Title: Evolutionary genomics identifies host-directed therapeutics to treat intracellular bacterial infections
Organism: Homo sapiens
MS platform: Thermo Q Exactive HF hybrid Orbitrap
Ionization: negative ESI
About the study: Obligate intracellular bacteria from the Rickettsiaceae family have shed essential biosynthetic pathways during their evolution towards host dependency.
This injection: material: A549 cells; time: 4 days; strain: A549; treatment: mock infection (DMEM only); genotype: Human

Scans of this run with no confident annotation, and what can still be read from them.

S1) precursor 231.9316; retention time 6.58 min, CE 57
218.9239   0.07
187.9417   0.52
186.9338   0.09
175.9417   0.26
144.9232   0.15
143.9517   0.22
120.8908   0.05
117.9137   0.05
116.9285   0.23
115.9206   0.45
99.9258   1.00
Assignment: Likely inorganic or metal-containing ion. (p = 0.80)

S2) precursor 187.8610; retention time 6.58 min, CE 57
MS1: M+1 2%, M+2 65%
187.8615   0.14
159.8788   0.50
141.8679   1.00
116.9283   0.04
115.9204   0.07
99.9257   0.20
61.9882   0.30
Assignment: Likely inorganic or metal-containing ion. (p = 0.80)

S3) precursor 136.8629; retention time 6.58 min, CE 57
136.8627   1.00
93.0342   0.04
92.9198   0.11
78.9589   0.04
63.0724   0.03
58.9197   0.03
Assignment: Likely inorganic or metal-containing ion. (p = 0.80)

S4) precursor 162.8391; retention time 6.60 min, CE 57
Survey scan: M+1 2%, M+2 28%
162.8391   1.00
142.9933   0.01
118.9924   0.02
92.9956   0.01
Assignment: Likely inorganic or metal-containing ion. A better scan would help confirm this. (p = 0.78)

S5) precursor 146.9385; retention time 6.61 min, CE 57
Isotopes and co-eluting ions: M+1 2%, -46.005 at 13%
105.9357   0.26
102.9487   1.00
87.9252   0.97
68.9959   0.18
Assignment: Likely inorganic or metal-containing ion. (p = 0.80)

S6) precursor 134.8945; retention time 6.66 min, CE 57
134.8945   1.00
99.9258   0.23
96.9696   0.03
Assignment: Likely inorganic or metal-containing ion. A better scan would help confirm this. (p = 0.78) The spectrum may be mixed.

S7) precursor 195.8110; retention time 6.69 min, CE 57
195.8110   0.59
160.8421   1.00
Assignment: Likely inorganic or metal-containing ion. (p = 0.80)

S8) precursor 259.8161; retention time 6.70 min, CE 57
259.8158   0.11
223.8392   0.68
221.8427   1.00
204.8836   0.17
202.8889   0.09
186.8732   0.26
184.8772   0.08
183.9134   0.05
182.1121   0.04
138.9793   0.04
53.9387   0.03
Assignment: Likely inorganic or metal-containing ion. (p = 0.80)

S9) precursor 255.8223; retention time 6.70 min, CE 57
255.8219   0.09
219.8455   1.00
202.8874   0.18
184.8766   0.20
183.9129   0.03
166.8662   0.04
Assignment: Likely inorganic or metal-containing ion. (p = 0.80)

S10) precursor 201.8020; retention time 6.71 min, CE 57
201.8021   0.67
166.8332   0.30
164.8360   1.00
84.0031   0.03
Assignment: Likely inorganic or metal-containing ion. A better scan would help confirm this. (p = 0.78)

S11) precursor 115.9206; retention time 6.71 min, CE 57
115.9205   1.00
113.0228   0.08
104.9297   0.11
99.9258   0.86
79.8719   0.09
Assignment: Likely inorganic or metal-containing ion. (p = 0.65)

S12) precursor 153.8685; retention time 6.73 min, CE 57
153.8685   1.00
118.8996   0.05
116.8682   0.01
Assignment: Likely inorganic or metal-containing ion. A better scan would help confirm this. (p = 0.77)

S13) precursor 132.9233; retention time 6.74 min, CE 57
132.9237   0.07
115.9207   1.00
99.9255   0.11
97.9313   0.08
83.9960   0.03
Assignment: Likely inorganic or metal-containing ion. A better scan would help confirm this. (p = 0.78) The spectrum may be mixed.

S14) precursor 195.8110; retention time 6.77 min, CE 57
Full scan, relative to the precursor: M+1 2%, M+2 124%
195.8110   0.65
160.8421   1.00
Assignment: Likely inorganic or metal-containing ion. (p = 0.80)

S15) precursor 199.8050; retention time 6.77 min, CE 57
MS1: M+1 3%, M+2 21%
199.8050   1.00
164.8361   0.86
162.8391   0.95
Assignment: Likely inorganic or metal-containing ion. A better scan would help confirm this. (p = 0.78)
